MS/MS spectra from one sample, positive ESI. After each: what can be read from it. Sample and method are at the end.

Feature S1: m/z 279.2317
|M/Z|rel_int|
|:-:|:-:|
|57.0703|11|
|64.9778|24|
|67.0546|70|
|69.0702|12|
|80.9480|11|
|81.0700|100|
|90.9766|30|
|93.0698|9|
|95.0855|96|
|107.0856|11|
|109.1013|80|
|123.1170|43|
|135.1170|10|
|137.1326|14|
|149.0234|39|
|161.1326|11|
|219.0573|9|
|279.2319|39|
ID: Tentatively the lipid FA 18:2;O (C18H32O3, [M+H-H2O]+). Eluted at 381 s.
Fragment ions: 57.0703 C4H9+; 67.0546 C5H7+; 69.0702 C5H9+; 81.0700 C6H9+; 93.0698 C7H9+; 95.0855 C7H11+; 107.0856 C8H11+; 109.1013 C8H13+; 123.1170 C9H15+; 135.1170 C10H15+; 137.1326 C10H17+; 161.1326 C12H17+; 279.2319 precursor

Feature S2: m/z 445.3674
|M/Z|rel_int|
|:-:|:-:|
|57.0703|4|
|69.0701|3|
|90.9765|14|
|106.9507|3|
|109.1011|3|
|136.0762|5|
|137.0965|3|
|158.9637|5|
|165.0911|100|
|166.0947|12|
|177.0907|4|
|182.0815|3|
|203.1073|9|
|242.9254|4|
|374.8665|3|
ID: Likely formula C29H48O3 ([M+H]+, ion C29H49O3+). This scan alone may not settle the call. Eluted at 382 s.
Fragment ions: 57.0703 C4H9+; 165.0911 C10H13O2+; 203.1073 C13H15O2+

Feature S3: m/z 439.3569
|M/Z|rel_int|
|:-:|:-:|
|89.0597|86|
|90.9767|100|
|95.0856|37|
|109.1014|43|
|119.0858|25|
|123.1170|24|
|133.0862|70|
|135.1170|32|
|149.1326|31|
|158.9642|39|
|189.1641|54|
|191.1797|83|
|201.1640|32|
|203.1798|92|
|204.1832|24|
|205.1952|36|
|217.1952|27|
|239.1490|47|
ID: Ion formula C30H47O2+; adduct and structure open. Eluted at 390 s.
Chance of each structure: Oleanolic acid, CC1(C)CCC2(C(=O)O)CCC3(C)C(=CCC4C5(C)CCC(O)C(C)(C)C5CCC43C)C2C1 as [M+H-H2O]+ (0.15); CC1(C)CCC2(C(=O)O)CCC3(C)C(=CCC4C5(C)CC=CC(C)(C)C5CCC43C)C2C1 as [M+H]+ (0.08); Ursolic acid (Malol), CC1CC(C(=O)O)C2CCC3(C)C(=CCC4C5(C)CCC(O)C(C)(C)C5CCC43C)C2C1C as [M+H-H2O]+ (0.06); Betulinic Acid, C=C(C)C1CCC2(C(=O)O)CCC3(C)C(CCC4C5(C)CCC(O)C(C)(C)C5CCC43C)C12 as [M+H-H2O]+ (0.06); CC1CCC2(C(=O)O)CCC3(C)C(=CCC4C5(C)CC=CC(C)(C)C5CCC43C)C2C1C as [M+H]+ (0.04); none of these (0.61)
Fragment ions: 95.0856 C7H11+; 109.1014 C8H13+; 119.0858 C9H11+; 123.1170 C9H15+; 135.1170 C10H15+; 149.1326 C11H17+; 189.1641 C14H21+; 191.1797 C14H23+; 201.1640 C15H21+; 203.1798 C15H23+; 205.1952 C15H25+; 217.1952 C16H25+

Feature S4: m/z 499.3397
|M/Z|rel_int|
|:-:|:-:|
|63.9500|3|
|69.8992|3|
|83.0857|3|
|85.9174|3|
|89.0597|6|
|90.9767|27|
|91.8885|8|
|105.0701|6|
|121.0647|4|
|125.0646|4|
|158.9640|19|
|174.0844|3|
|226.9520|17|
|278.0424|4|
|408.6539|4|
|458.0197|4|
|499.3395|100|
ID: Tentative composition C29H48NaO5+. This ion alone may not settle the call. Eluted at 400 s.

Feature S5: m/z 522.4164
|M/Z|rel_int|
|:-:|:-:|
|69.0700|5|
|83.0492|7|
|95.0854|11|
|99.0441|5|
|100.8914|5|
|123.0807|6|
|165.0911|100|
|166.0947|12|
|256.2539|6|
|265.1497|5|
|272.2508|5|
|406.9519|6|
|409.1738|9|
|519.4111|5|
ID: Small ions: 123.0807 C8H11O+, 95.0854 C7H11+, 83.0492 C5H7O+. Formula candidates: C31H56NO5+ (58% of fragment height). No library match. Eluted at 400 s.

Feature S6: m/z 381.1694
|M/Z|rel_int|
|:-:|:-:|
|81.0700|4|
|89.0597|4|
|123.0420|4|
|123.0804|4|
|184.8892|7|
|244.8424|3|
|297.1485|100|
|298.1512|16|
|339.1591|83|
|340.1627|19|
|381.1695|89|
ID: Tentative composition C23H25O5+. Eluted at 402 s.
Chance of each structure for C23H24O5 [M+H]+: CCC1=C(c2ccc(OC(C)=O)cc2)C(C)(C)Oc2cc(OC(C)=O)ccc21 (0.14); CC(=O)Oc1c(OC(C)=O)c2c(C)coc2c2ccc3c(c12)CCCC3(C)C (0.11); [4-(7-acetyloxy-2-butyl-2H-chromen-3-yl)phenyl] acetate, CCCCC1Oc2cc(OC(C)=O)ccc2C=C1c1ccc(OC(C)=O)cc1 (0.05); none of these (0.70)
Fragment ions: 297.1485 C19H21O3+; 339.1591 C21H23O4+; 381.1695 precursor

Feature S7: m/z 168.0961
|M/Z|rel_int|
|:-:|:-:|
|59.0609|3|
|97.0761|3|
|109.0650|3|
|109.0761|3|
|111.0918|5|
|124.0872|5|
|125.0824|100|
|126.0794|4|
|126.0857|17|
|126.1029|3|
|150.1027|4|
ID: Likely formula C7H10N4O ([M+H]+, ion C7H11N4O+). Class: Organonitrogen compounds. The selected precursor is its M+1 isotope peak. Eluted at 481 s.
